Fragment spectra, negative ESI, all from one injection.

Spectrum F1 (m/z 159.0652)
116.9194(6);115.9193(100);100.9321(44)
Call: Likely inorganic or metal-containing ion. Estimated probability 0.80. The spectrum may be mixed. Elutes at 26.1 min. Energy setting: 21.5.

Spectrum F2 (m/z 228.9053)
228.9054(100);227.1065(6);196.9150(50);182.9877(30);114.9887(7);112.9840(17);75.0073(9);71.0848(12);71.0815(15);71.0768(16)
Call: Likely inorganic or metal-containing ion. Estimated probability 0.80. The spectrum may be mixed. Elutes at 26.1 min. Energy setting: 21.5.

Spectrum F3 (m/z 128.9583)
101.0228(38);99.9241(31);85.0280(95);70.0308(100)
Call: Likely inorganic or metal-containing ion. A better scan would help confirm this. Estimated probability 0.78. The spectrum may be mixed. Elutes at 26.0 min. Energy setting: 21.5.

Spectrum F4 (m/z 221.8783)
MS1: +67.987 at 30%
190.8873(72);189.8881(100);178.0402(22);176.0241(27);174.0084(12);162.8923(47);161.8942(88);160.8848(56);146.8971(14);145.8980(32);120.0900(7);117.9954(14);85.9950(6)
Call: Likely inorganic or metal-containing ion. Estimated probability 0.80. Elutes at 26.0 min. Energy setting: 21.5.

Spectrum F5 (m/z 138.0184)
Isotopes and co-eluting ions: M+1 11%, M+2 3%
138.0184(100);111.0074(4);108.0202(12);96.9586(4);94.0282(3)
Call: Likely inorganic or metal-containing ion. A better scan would help confirm this. Estimated probability 0.78. Elutes at 26.1 min. Energy setting: 21.5.

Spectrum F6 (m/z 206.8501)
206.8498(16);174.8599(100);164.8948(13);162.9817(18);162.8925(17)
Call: Likely inorganic or metal-containing ion. Estimated probability 0.80. The spectrum may be mixed. Elutes at 26.2 min. Energy setting: 21.5.

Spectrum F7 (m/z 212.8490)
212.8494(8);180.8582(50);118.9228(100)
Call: Likely inorganic or metal-containing ion. Estimated probability 0.80. The spectrum may be mixed. Elutes at 26.0 min. Energy setting: 21.5.

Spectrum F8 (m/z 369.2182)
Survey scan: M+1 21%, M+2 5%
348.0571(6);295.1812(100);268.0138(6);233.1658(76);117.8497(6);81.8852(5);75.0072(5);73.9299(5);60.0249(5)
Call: Ion formula probably C22H29N2O3-. A better scan would help confirm this. Estimated probability 0.79. Elutes at 26.1 min. Energy setting: 21.5.
Annotated peaks: 233.1658 C14H21N2O- | 295.1812 C19H23N2O-

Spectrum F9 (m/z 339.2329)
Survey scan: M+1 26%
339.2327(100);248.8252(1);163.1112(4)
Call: Likely 2,2`-Methylenebis(6-tert-butyl-p-cresol), Cc1cc(Cc2cc(C)cc(C(C)(C)C)c2O)c(O)c(C(C)(C)C)c1 (C23H32O2, [M-H]-). Elutes at 26.1 min. Energy setting: 21.5.

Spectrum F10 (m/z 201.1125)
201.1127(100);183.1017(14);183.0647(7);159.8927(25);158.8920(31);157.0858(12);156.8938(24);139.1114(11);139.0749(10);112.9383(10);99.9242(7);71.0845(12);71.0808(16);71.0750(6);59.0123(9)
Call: The ion is C10H17O4-. The spectrum may be mixed. Elutes at 26.1 min. Energy setting: 21.5.

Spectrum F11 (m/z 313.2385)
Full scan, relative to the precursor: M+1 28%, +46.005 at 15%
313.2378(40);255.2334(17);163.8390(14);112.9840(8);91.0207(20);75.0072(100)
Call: C18H33O4-; most likely C18H34O4 as [M-H]-. No structure assigned. Some main peaks are unassigned, so the spectrum may be mixed. Elutes at 26.0 min. Energy setting: 21.5.

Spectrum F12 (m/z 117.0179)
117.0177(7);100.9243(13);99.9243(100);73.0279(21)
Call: Likely inorganic or metal-containing ion. Estimated probability 0.80. The spectrum may be mixed. Elutes at 26.1 min. Energy setting: 21.5.

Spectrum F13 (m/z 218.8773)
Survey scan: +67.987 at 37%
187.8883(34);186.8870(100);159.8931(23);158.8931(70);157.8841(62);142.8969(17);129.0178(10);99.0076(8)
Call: Likely inorganic or metal-containing ion. Estimated probability 0.80. Elutes at 26.1 min. Energy setting: 21.5.

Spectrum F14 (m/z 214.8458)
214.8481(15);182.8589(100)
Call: Likely inorganic or metal-containing ion. A better scan would help confirm this. Estimated probability 0.78. The spectrum may be mixed. Elutes at 26.2 min. Energy setting: 21.5.

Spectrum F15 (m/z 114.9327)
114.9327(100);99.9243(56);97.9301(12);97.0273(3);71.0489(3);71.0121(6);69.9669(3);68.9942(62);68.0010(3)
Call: Likely inorganic or metal-containing ion. A better scan would help confirm this. Estimated probability 0.78. The spectrum may be mixed. Elutes at 26.1 min. Energy setting: 21.5.

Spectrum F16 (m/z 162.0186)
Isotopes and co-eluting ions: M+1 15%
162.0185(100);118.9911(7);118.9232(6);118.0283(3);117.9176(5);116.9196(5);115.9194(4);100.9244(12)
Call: Likely inorganic or metal-containing ion. Estimated probability 0.80. Elutes at 26.1 min. Energy setting: 21.5.

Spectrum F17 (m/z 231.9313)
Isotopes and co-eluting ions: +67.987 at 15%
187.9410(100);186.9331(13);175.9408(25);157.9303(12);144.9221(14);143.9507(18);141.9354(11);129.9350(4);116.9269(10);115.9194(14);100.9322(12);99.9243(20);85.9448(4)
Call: Likely inorganic or metal-containing ion. Estimated probability 0.80. Elutes at 26.2 min. Energy setting: 21.5.

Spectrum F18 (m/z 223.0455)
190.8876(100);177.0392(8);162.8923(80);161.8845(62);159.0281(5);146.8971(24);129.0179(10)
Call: Likely inorganic or metal-containing ion. Estimated probability 0.80. The spectrum may be mixed. Elutes at 26.1 min. Energy setting: 21.5.

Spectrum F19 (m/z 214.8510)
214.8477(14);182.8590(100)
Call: Likely inorganic or metal-containing ion. A better scan would help confirm this. Estimated probability 0.78. The spectrum may be mixed. Elutes at 26.1 min. Energy setting: 21.5.

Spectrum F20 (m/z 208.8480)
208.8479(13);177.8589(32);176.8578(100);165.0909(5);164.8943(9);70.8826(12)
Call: Likely inorganic or metal-containing ion. Estimated probability 0.80. Elutes at 26.1 min. Energy setting: 21.5.

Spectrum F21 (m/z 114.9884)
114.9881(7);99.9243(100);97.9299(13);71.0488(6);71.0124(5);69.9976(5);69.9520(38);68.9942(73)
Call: Likely inorganic or metal-containing ion. A better scan would help confirm this. Estimated probability 0.78. The spectrum may be mixed. Elutes at 26.1 min. Energy setting: 21.5.

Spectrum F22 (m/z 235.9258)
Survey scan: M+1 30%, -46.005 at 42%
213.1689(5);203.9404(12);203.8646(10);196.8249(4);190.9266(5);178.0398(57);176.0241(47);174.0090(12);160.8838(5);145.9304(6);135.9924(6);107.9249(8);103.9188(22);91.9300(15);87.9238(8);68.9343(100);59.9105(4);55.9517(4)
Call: Likely inorganic or metal-containing ion. A better scan would help confirm this. Estimated probability 0.78. Elutes at 26.1 min. Energy setting: 21.5.

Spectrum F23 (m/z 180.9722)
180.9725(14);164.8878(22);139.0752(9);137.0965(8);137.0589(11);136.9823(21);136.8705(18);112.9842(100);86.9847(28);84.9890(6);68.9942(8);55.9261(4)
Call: Likely inorganic or metal-containing ion. Estimated probability 0.80. The spectrum may be mixed. Elutes at 26.0 min. Energy setting: 21.5.

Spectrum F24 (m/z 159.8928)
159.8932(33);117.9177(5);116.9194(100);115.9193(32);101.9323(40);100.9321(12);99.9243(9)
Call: Likely inorganic or metal-containing ion. Estimated probability 0.80. The spectrum may be mixed. Elutes at 26.1 min. Energy setting: 21.5.

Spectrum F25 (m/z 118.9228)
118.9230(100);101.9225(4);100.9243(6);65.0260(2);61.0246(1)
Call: Likely inorganic or metal-containing ion. Estimated probability 0.65. The spectrum may be mixed. Elutes at 26.0 min. Energy setting: 21.5.

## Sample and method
Sample origin: Solanum lycopersicum
Instrument: Thermo Q Exactive Plus Orbitrap
Strain: Moneymaker
Material: roots
Method: C30 reversed phase, negative mode
Treatment: control (no waterlogging)
Extract: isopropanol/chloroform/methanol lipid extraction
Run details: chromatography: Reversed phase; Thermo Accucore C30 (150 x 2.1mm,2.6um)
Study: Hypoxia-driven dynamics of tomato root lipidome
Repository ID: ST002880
